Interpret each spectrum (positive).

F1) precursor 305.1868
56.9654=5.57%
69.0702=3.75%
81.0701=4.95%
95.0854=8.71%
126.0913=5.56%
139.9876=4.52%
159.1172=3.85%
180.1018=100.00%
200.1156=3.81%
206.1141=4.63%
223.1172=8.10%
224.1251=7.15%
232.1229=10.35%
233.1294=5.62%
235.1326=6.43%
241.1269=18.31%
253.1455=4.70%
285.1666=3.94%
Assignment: Low-mass fragments fit 126.0913 C7H12NO+, 95.0854 C7H11+. Retention 5.0 min.

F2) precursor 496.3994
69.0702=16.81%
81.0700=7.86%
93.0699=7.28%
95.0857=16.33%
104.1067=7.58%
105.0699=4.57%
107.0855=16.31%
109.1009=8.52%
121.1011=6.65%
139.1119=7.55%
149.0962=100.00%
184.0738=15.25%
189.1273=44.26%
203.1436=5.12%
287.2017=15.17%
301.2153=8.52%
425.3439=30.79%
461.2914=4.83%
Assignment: Best ion formula, uncertain: C29H54NO5+. Estimated probability 0.75. Retention 5.8 min.
Annotated peaks: 69.0702: C5H9+; 81.0700: C6H9+; 93.0699: C7H9+; 95.0857: C7H11+; 104.1067: C5H14NO+; 105.0699: C8H9+; 107.0855: C8H11+; 109.1009: C8H13+; 121.1011: C9H13+; 139.1119: C9H15O+; 149.0962: C10H13O+; 184.0738: C9H12O4+•; 189.1273: C13H17O+; 203.1436: C14H19O+

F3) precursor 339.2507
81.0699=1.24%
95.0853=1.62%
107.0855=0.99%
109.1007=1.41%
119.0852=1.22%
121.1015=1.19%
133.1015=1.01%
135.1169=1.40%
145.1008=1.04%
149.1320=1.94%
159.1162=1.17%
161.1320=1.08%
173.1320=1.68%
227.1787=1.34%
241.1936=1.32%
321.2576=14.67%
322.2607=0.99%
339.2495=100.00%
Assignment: Best ion formula, uncertain: C18H36NaO4+. This spectrum alone may not be enough to confirm it. Retention 5.3 min.

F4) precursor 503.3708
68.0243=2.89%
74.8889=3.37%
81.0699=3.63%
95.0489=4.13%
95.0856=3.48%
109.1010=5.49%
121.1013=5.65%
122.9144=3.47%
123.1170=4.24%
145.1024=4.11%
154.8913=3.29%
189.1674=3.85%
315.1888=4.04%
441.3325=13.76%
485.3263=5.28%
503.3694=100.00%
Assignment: Low-mass fragments fit 123.1170 C9H15+, 121.1013 C9H13+, 109.1010 C8H13+, 95.0856 C7H11+, 81.0699 C6H9+, 68.0243 C2H2N3+. Retention 5.1 min.

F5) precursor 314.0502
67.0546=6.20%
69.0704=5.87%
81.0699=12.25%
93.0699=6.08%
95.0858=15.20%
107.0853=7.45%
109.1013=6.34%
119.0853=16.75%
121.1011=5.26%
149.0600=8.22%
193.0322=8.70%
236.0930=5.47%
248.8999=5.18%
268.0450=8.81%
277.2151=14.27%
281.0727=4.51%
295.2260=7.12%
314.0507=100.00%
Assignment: Mass differences fit CH2O2 to 268.0450. Low-mass fragments fit 109.1013 C8H13+, 107.0853 C8H11+, 95.0858 C7H11+, 93.0699 C7H9+, 81.0699 C6H9+, 69.0704 C5H9+, 67.0546 C5H7+. Retention 5.0 min.

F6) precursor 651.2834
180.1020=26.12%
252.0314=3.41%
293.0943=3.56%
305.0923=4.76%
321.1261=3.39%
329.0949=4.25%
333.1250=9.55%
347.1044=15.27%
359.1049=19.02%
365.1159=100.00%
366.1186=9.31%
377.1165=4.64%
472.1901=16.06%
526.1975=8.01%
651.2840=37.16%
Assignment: Ranked ion formulas (unconfirmed): C40H40N2NaO5+ (score 0.15, explains 100%). Retention 5.1 min.

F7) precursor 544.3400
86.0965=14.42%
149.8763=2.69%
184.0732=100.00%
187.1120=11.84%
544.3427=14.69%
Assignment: Likely the lipid LPC 20:4 (C28H50NO7P, [M+H]+). Estimated probability 0.81. Retention 6.0 min.
Annotated peaks: 86.0965: C5H12N+; 184.0732: C5H15NO4P+; 187.1120: C13H15O+; 544.3427: precursor

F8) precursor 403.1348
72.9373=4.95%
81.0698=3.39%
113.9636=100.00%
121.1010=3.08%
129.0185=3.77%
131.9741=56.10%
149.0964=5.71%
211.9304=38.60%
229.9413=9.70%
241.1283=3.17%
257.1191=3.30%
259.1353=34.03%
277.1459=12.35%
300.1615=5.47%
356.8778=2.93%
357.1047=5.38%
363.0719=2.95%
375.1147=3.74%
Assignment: Reads as iron adduct ion (FeC16H31N2O4S+). Estimated probability 0.83. Retention 5.8 min.

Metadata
Species: Rattus norvegicus
Instrument: maXis
Sample: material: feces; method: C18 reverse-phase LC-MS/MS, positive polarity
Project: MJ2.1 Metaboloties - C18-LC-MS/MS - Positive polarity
